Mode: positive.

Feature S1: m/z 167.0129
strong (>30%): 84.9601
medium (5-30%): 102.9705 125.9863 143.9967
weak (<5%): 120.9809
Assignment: Reads as calcium adduct ion (CaC5H7N2O2+). Eluted at 7.6 min.

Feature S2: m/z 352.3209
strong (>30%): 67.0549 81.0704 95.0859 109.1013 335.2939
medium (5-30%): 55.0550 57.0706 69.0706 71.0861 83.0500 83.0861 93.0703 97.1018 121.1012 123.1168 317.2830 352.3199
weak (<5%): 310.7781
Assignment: C22H42NO2+; most likely C22H38O2 as [M+NH4]+. No structure assigned. Class: Fatty Acyls. Eluted at 7.6 min.
Annotated peaks: 352.3199 C22H42NO2+ precursor; 335.2939 C22H39O2+ loss of NH3; 317.2830 C22H37O+ loss of H2O + NH3; 123.1168 C9H15+; 121.1012 C9H13+; 109.1013 C8H13+; 97.1018 C7H13+; 95.0859 C7H11+; 93.0703 C7H9+; 83.0861 C6H11+; 83.0500 C5H7O+; 81.0704 C6H9+; 71.0861 C5H11+; 69.0706 C5H9+; 67.0549 C5H7+; 57.0706 C4H9+; 55.0550 C4H7+

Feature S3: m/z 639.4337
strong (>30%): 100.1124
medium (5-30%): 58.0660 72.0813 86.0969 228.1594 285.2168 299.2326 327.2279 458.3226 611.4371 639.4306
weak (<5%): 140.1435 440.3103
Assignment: C33H59N4O8+; most likely C33H58N4O8 as [M+H]+. No structure assigned. Class: Peptidomimetics. A better scan would help confirm this. Eluted at 7.6 min.
Annotated peaks: 639.4306 C33H59N4O8+ precursor; 611.4371 C32H59N4O7+ loss of CO; 458.3226 C23H44N3O6+; 327.2279 C17H31N2O4+; 299.2326 C16H31N2O3+; 285.2168 C15H29N2O3+; 228.1594 C12H22NO3+; 100.1124 C6H14N+; 86.0969 C5H12N+; 72.0813 C4H10N+; 58.0660 C3H8N+
Chance of each structure for C33H58N4O8 [M+H]+: 0.27 Sporidesmolide-I, CC(C)CC1N=C(O)C(C(C)C)N=C(O)C(C(C)C)OC(=O)C(CC(C)C)N(C)C(=O)C(C(C)C)N=C(O)C(C(C)C)OC1=O; 0.12 CC(C)CC1NC(=O)C(C(C)C)NC(=O)CC(C)COC(=O)C(CC(C)C)N(C)C(=O)C(C(C)C)NC(=O)C(C(C)C)OC1=O; 0.61 other

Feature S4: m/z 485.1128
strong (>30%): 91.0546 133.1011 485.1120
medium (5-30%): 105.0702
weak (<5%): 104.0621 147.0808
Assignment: Low-mass fragments fit 133.1011 C10H13+, 105.0702 C8H9+, 91.0546 C7H7+. Commonly read as 91.0546 (benzyl or tropylium), though other structures fit. Tentative formulas, best first: C17H25O16+ (100% of fragment height). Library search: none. Eluted at 7.6 min.

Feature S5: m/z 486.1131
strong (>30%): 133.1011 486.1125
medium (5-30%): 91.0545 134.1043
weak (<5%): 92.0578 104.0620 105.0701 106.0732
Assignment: Low-mass fragments fit 133.1011 C10H13+, 105.0701 C8H9+, 91.0545 C7H7+. Commonly read as 91.0545 (benzyl or tropylium), though other structures fit. No confident formula. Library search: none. Eluted at 7.6 min.

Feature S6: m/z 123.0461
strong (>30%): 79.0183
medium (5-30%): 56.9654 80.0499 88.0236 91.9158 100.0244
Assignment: Low-mass fragments fit 79.0183 C5H3O+. No confident formula. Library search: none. Eluted at 7.7 min.

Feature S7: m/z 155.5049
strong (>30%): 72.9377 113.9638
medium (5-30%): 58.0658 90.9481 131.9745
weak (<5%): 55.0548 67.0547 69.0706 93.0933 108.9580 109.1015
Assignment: Reads as inorganic or metal-containing ion. Eluted at 7.7 min.

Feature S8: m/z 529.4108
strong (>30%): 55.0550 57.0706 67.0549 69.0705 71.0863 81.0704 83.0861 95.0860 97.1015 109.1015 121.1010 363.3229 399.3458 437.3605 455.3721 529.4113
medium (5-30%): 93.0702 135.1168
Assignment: Ion formula probably C30H57O7+. Eluted at 7.7 min.
Annotated peaks: 529.4113 C30H57O7+ precursor; 455.3721 C27H51O5+ loss of C3H6O2; 437.3605 C27H49O4+ loss of C3H8O3; 399.3458 C24H47O4+; 135.1168 C10H15+; 121.1010 C9H13+; 109.1015 C8H13+; 97.1015 C7H13+; 95.0860 C7H11+; 93.0702 C7H9+; 83.0861 C6H11+; 81.0704 C6H9+; 71.0863 C5H11+; 69.0705 C5H9+; 67.0549 C5H7+; 57.0706 C4H9+; 55.0550 C4H7+

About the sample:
Acquired on: Q Exactive Plus
Material: backyard soil
State: PA
Method: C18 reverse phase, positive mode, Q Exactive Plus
Setting: city: Hummelstown
Extract: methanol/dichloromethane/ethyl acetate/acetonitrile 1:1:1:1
Project: Universtiy of Oklahoma USA soils 2019
